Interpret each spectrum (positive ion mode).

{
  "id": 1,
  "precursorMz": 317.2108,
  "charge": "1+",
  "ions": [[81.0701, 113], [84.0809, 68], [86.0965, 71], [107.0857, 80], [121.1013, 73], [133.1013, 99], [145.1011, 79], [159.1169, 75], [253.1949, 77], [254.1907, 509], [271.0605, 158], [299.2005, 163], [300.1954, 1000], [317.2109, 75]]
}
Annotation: Composition C20H29O3+; not identified further. Some main peaks are unassigned, so the spectrum may be mixed. Retention 2.8 min.

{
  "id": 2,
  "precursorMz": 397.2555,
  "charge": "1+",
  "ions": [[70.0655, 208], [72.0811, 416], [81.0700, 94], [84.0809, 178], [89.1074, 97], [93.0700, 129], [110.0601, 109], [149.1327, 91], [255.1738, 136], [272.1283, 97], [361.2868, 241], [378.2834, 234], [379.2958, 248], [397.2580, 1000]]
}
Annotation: By mass alone: 149.1327 C11H17+, 93.0700 C7H9+, 89.1074 C4H13N2+, 84.0809 C5H10N+, 81.0700 C6H9+, 72.0811 C4H10N+, 70.0655 C4H8N+. Often a marker: 84.0809 (lysine or pipecolate immonium), 70.0655 (proline immonium); isomers are possible. Retention 2.8 min.

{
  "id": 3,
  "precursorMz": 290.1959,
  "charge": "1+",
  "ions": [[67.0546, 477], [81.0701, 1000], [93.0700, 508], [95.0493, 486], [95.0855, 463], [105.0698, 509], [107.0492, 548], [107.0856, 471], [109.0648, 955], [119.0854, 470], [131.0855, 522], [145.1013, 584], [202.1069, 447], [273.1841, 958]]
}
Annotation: Tentative composition C14H28NO5+. Retention 2.9 min.
Peak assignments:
202.1069 = C9H16NO4+ loss of C5H12O
145.1013 = C11H13+
131.0855 = C10H11+
119.0854 = C9H11+
109.0648 = C7H9O+
107.0856 = C8H11+
107.0492 = C7H7O+
105.0698 = C8H9+
95.0855 = C7H11+
95.0493 = C6H7O+
93.0700 = C7H9+
81.0701 = C6H9+
67.0546 = C5H7+

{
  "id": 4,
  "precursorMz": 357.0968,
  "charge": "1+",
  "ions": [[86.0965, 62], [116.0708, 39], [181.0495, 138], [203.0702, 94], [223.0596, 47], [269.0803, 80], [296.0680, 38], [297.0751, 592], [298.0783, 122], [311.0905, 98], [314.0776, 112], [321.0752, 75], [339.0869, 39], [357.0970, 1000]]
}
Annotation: Precursor loses 2 H2O to 321.0752, CH2O2 to 311.0905, C2H4O2 to 297.0751. By mass alone: 116.0708 C5H10NO2+, 86.0965 C5H12N+. Ranked ion formulas (unconfirmed): C20H13N4O3+ (93% of fragment height). Retention 2.9 min.

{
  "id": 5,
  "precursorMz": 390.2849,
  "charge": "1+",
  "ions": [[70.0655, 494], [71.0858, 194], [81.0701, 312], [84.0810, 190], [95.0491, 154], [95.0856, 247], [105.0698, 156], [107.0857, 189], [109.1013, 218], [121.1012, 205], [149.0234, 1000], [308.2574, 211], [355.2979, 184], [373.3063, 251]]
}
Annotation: Tentative composition C20H40NO6+. This scan alone may not settle the call. Retention 2.9 min.
Peak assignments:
308.2574 = C19H34NO2+ loss of CH6O4
149.0234 = C8H5O3+
109.1013 = C8H13+
107.0857 = C8H11+
105.0698 = C8H9+
95.0856 = C7H11+
95.0491 = C6H7O+
81.0701 = C6H9+
71.0858 = C5H11+

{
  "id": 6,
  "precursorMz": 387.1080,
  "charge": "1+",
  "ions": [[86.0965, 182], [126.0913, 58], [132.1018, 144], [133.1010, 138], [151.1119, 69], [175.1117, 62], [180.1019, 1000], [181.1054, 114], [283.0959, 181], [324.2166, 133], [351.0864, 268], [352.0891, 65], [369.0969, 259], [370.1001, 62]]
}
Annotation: Precursor loses H2O to 369.0969, 2 H2O to 351.0864. By mass alone: 86.0965 C5H12N+. Often a marker: 86.0965 (leucine or isoleucine immonium); isomers are possible. Ranked ion formulas (unconfirmed): C21H15N4O4+ (84% of fragment height). Retention 2.8 min.

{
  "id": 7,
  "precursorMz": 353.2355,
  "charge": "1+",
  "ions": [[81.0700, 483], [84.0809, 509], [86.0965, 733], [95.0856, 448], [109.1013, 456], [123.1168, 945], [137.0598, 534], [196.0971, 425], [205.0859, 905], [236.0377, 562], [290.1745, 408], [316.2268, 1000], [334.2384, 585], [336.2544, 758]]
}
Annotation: By mass alone: 123.1168 C9H15+, 109.1013 C8H13+, 95.0856 C7H11+, 86.0965 C5H12N+, 84.0809 C5H10N+, 81.0700 C6H9+. Often a marker: 86.0965 (leucine or isoleucine immonium), 84.0809 (lysine or pipecolate immonium); isomers are possible. Retention 2.9 min.

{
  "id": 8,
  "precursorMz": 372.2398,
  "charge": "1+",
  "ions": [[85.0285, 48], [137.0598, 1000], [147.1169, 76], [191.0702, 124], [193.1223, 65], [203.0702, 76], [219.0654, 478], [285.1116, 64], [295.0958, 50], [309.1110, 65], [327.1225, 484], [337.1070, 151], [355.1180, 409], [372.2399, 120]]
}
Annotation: Tentative composition C19H34NO6+. This scan alone may not settle the call. Some main peaks are unassigned, so the spectrum may be mixed. Retention 2.9 min.

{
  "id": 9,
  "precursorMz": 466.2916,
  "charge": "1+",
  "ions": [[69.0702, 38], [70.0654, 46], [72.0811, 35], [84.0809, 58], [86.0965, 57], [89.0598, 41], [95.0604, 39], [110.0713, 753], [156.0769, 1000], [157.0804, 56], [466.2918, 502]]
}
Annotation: Tentative composition C24H40N3O6+. Retention 2.9 min.
Peak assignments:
466.2918 = precursor
156.0769 = C6H10N3O2+
110.0713 = C5H8N3+
86.0965 = C5H12N+
84.0809 = C5H10N+
70.0654 = C4H8N+

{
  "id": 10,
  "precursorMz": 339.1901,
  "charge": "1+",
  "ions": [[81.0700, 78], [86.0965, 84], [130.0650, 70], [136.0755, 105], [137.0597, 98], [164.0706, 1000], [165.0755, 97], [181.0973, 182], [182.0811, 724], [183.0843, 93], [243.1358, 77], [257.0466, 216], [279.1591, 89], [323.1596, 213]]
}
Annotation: By mass alone: 130.0650 C9H8N+, 86.0965 C5H12N+, 81.0700 C6H9+. Retention 2.8 min.

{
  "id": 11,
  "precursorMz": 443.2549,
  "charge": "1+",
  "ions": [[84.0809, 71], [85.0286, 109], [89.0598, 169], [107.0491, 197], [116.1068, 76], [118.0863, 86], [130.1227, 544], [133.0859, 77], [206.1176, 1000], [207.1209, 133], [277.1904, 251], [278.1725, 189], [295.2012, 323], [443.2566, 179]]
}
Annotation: Likely formula C25H34N2O5 ([M+H]+, ion C25H35N2O5+). This scan alone may not settle the call. Retention 2.8 min.
Ranked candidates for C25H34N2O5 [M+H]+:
O=C(CCc1ccc(O)cc1)NCCCN(CCCCO)C(=O)CCc1ccc(O)cc1 (in silico): 0.13
other: 0.87
Peak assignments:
443.2566 = precursor
295.2012 = C16H27N2O3+
277.1904 = C16H25N2O2+
206.1176 = C12H16NO2+
130.1227 = C7H16NO+
118.0863 = C5H12NO2+
116.1068 = C6H14NO+
107.0491 = C7H7O+
85.0286 = C4H5O2+
84.0809 = C5H10N+

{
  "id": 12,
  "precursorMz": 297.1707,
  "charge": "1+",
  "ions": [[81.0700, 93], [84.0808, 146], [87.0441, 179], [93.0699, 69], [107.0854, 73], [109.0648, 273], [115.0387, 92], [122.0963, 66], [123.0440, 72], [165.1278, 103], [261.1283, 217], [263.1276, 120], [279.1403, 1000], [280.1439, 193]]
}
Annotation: Precursor loses C5H8O4 to 165.1278. By mass alone: 122.0963 C8H12N+, 115.0387 C5H7O3+, 107.0854 C8H11+, 93.0699 C7H9+, 87.0441 C4H7O2+, 84.0808 C5H10N+, 81.0700 C6H9+. Ranked ion formulas (unconfirmed): C16H26ClN2O+ (71% of fragment height). Retention 2.9 min.

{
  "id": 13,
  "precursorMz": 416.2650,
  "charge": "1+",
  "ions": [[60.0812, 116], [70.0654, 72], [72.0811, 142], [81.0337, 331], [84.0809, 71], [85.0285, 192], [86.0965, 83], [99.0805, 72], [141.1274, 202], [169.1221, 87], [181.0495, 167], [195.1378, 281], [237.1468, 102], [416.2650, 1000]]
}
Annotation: Likely formula C21H37NO7 ([M+H]+, ion C21H38NO7+). Retention 2.8 min.
Peak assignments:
416.2650 = precursor
237.1468 = C14H21O3+
195.1378 = C12H19O2+
181.0495 = C9H9O4+
169.1221 = C10H17O2+
141.1274 = C9H17O+
99.0805 = C6H11O+
86.0965 = C5H12N+
85.0285 = C4H5O2+
84.0809 = C5H10N+
81.0337 = C5H5O+
72.0811 = C4H10N+
70.0654 = C4H8N+
60.0812 = C3H10N+

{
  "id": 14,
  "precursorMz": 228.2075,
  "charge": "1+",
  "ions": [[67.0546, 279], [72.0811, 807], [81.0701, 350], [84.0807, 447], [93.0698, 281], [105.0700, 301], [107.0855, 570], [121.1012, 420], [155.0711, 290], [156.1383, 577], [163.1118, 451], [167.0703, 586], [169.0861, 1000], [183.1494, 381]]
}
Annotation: Composition C12H26N3O+; not identified further. This scan alone may not settle the call. Retention 2.9 min.
Peak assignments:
183.1494 = C10H19N2O+ loss of C2H7N
156.1383 = C9H18NO+ loss of C3H8N2
107.0855 = C8H11+
105.0700 = C8H9+
93.0698 = C7H9+
84.0807 = C5H10N+
81.0701 = C6H9+
72.0811 = C4H10N+
67.0546 = C5H7+

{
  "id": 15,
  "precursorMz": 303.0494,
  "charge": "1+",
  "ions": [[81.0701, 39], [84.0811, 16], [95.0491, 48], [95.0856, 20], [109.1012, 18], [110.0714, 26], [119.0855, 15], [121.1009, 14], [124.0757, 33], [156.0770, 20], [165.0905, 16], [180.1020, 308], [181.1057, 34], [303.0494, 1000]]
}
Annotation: By mass alone: 95.0856 C7H11+, 84.0811 C5H10N+, 81.0701 C6H9+. Ranked ion formulas (unconfirmed): C10H12ClN4O5+ (83% of fragment height). Retention 2.9 min.

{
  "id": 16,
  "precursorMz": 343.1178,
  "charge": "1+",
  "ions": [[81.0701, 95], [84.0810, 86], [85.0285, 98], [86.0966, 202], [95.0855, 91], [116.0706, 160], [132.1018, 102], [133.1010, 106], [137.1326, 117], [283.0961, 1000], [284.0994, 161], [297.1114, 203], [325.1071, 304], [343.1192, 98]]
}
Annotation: Precursor loses H2O to 325.1071, CH2O2 to 297.1114, C2H4O2 to 283.0961. By mass alone: 137.1326 C10H17+, 116.0706 C5H10NO2+, 95.0855 C7H11+, 86.0966 C5H12N+, 85.0285 C4H5O2+, 84.0810 C5H10N+, 81.0701 C6H9+. Often a marker: 86.0966 (leucine or isoleucine immonium); isomers are possible. Retention 2.8 min.

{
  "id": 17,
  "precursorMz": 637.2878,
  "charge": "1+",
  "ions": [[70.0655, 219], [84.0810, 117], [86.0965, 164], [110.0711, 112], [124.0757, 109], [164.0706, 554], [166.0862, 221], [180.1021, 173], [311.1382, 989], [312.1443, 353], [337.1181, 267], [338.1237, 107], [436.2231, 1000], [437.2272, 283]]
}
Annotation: Likely formula C33H40N4O9 ([M+H]+, ion C33H41N4O9+). Retention 2.9 min.
Peak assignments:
436.2231 = C25H30N3O4+
337.1181 = C19H17N2O4+
311.1382 = C18H19N2O3+
180.1021 = C10H14NO2+
166.0862 = C9H12NO2+
164.0706 = C9H10NO2+
124.0757 = C7H10NO+
110.0711 = C5H8N3+
86.0965 = C5H12N+
84.0810 = C5H10N+
70.0655 = C4H8N+

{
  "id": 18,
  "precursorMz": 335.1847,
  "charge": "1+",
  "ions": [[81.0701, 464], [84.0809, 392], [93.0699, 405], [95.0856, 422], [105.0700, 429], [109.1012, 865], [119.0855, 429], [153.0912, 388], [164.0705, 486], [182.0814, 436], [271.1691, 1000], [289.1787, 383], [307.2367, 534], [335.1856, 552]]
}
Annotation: Precursor loses CH2O2 to 289.1787, CH2O2 + H2O to 271.1691. By mass alone: 119.0855 C9H11+, 109.1012 C8H13+, 105.0700 C8H9+, 95.0856 C7H11+, 93.0699 C7H9+, 84.0809 C5H10N+, 81.0701 C6H9+. Often a marker: 84.0809 (lysine or pipecolate immonium); isomers are possible. Retention 2.8 min.

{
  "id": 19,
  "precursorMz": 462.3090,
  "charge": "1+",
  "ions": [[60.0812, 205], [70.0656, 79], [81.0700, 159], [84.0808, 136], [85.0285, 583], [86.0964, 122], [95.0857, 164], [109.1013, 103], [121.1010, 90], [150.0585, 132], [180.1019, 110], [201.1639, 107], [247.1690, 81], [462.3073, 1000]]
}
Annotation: Likely formula C23H43NO8 ([M+H]+, ion C23H44NO8+). Retention 2.8 min.
Peak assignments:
462.3073 = precursor
247.1690 = C16H23O2+
201.1639 = C15H21+
180.1019 = C10H14NO2+
109.1013 = C8H13+
95.0857 = C7H11+
86.0964 = C5H12N+
85.0285 = C4H5O2+
84.0808 = C5H10N+
81.0700 = C6H9+
70.0656 = C4H8N+
60.0812 = C3H10N+

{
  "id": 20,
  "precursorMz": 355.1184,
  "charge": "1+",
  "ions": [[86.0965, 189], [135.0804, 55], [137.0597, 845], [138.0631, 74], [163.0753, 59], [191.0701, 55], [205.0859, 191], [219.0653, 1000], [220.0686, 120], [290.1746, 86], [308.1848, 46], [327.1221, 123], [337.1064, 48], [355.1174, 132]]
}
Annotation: Precursor loses CO to 327.1221. By mass alone: 86.0965 C5H12N+. Often a marker: 86.0965 (leucine or isoleucine immonium); isomers are possible. Retention 3.0 min.

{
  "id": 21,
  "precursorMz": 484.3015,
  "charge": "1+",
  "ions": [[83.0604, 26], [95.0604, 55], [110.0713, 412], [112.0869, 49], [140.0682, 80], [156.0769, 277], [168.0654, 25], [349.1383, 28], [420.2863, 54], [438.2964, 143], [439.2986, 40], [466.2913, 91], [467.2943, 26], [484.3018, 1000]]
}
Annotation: Likely formula C24H41N3O7 ([M+H]+, ion C24H42N3O7+). This scan alone may not settle the call. Retention 3.0 min.
Peak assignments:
484.3018 = precursor
466.2913 = C24H40N3O6+ loss of H2O
438.2964 = C23H40N3O5+ loss of CH2O2
420.2863 = C23H38N3O4+ loss of CH2O2 + H2O
168.0654 = C8H10NO3+
156.0769 = C6H10N3O2+
112.0869 = C5H10N3+
110.0713 = C5H8N3+
95.0604 = C5H7N2+
83.0604 = C4H7N2+

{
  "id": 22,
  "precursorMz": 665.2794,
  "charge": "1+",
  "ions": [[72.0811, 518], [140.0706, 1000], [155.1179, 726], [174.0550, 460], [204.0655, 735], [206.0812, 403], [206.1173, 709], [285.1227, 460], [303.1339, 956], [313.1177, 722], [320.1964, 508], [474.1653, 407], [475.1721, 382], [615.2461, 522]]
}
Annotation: Likely formula C34H40N4O10 ([M+H]+, ion C34H41N4O10+). Retention 2.9 min.
Peak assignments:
615.2461 = C33H35N4O8+ loss of CH6O2
474.1653 = C26H24N3O6+
320.1964 = C17H26N3O3+
313.1177 = C17H17N2O4+
303.1339 = C16H19N2O4+
285.1227 = C16H17N2O3+
206.1173 = C12H16NO2+
206.0812 = C11H12NO3+
204.0655 = C11H10NO3+
174.0550 = C10H8NO2+
155.1179 = C8H15N2O+
140.0706 = C7H10NO2+
72.0811 = C4H10N+

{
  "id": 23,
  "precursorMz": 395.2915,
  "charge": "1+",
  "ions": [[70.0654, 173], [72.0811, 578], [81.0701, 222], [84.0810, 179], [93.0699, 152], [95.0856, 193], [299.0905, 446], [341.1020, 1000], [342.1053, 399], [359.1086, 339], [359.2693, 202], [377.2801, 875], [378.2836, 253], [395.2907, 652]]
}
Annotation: Tentative composition C22H39N2O4+. This scan alone may not settle the call. Retention 2.8 min.
Peak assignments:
395.2907 = precursor
377.2801 = C22H37N2O3+ loss of H2O
359.2693 = C22H35N2O2+ loss of 2 H2O
95.0856 = C7H11+
93.0699 = C7H9+
84.0810 = C5H10N+
81.0701 = C6H9+
72.0811 = C4H10N+
70.0654 = C4H8N+

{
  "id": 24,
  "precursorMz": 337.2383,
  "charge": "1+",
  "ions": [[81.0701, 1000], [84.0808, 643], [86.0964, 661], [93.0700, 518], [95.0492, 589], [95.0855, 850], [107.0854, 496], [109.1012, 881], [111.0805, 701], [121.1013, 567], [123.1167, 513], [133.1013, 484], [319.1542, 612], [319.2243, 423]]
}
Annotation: By mass alone: 123.1167 C9H15+, 109.1012 C8H13+, 107.0854 C8H11+, 95.0855 C7H11+, 93.0700 C7H9+, 86.0964 C5H12N+, 84.0808 C5H10N+, 81.0701 C6H9+. Often a marker: 86.0964 (leucine or isoleucine immonium), 84.0808 (lysine or pipecolate immonium); isomers are possible. Retention 2.9 min.

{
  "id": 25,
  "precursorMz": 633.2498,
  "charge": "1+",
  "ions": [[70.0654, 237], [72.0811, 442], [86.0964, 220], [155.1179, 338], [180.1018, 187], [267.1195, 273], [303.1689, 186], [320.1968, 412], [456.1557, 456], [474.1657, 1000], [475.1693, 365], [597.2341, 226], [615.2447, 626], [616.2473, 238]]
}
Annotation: Likely formula C33H36N4O9 ([M+H]+, ion C33H37N4O9+). Retention 2.9 min.
Peak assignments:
615.2447 = C33H35N4O8+ loss of H2O
597.2341 = C33H33N4O7+ loss of 2 H2O
474.1657 = C26H24N3O6+
456.1557 = C26H22N3O5+
320.1968 = C17H26N3O3+
303.1689 = C17H23N2O3+
267.1195 = C9H19N2O7+
180.1018 = C10H14NO2+
155.1179 = C8H15N2O+
86.0964 = C5H12N+
72.0811 = C4H10N+
70.0654 = C4H8N+

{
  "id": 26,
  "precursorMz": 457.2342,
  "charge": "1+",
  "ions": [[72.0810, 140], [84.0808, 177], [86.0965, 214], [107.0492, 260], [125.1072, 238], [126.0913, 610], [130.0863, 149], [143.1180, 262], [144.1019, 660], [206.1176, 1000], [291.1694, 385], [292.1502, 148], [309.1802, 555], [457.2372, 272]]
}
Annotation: Tentative composition C25H33N2O6+. Retention 2.8 min.
Ranked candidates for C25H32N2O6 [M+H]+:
O=C(O)CCCN(CCCNC(=O)CCc1ccc(O)cc1)C(=O)CCc1ccc(O)cc1 (in silico): 0.12
other: 0.88
Peak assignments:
457.2372 = precursor
309.1802 = C16H25N2O4+
291.1694 = C16H23N2O3+
206.1176 = C12H16NO2+
144.1019 = C7H14NO2+
143.1180 = C7H15N2O+
130.0863 = C6H12NO2+
126.0913 = C7H12NO+
125.1072 = C7H13N2+
107.0492 = C7H7O+
86.0965 = C5H12N+
84.0808 = C5H10N+
72.0810 = C4H10N+

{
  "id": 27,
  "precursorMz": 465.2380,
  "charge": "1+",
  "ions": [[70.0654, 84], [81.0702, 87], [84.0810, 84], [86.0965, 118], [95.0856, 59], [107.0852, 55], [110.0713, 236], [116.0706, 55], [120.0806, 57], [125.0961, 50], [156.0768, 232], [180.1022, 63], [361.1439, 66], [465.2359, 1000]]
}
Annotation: By mass alone: 120.0806 C8H10N+, 116.0706 C5H10NO2+, 107.0852 C8H11+, 95.0856 C7H11+, 86.0965 C5H12N+, 84.0810 C5H10N+, 81.0702 C6H9+, 70.0654 C4H8N+. Often a marker: 120.0806 (phenylalanine immonium), 86.0965 (leucine or isoleucine immonium), 84.0810 (lysine or pipecolate immonium); isomers are possible. Retention 2.8 min.

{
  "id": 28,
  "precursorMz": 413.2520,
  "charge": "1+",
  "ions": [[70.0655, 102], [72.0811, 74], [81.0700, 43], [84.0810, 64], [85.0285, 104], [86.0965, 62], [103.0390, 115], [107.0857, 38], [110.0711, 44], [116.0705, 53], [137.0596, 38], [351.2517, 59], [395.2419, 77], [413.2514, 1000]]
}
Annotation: Tentative composition C23H33N4O3+. This scan alone may not settle the call. Retention 2.9 min.
Peak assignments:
413.2514 = precursor
395.2419 = C23H31N4O2+ loss of H2O
137.0596 = C8H9O2+
116.0705 = C5H10NO2+
110.0711 = C5H8N3+
107.0857 = C8H11+
103.0390 = C4H7O3+
86.0965 = C5H12N+
85.0285 = C4H5O2+
84.0810 = C5H10N+
81.0700 = C6H9+
72.0811 = C4H10N+
70.0655 = C4H8N+

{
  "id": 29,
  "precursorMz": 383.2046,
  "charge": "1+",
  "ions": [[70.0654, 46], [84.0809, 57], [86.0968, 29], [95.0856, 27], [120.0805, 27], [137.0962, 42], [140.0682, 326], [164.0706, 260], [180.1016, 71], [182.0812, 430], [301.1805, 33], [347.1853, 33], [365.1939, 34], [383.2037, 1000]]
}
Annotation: By mass alone: 120.0805 C8H10N+, 95.0856 C7H11+, 86.0968 C5H12N+, 84.0809 C5H10N+, 70.0654 C4H8N+. Ranked ion formulas (unconfirmed): C14H32N4O6P+ (100% of fragment height). Retention 2.9 min.

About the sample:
Organism: Mus musculus
Mass spectrometer: Q Exactive
Preparation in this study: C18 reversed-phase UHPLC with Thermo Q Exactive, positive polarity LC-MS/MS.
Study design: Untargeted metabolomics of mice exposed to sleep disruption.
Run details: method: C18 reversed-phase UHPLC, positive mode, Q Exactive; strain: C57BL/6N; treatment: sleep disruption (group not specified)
Data set: ONR MouseStudy
Tags: Sleep disruption
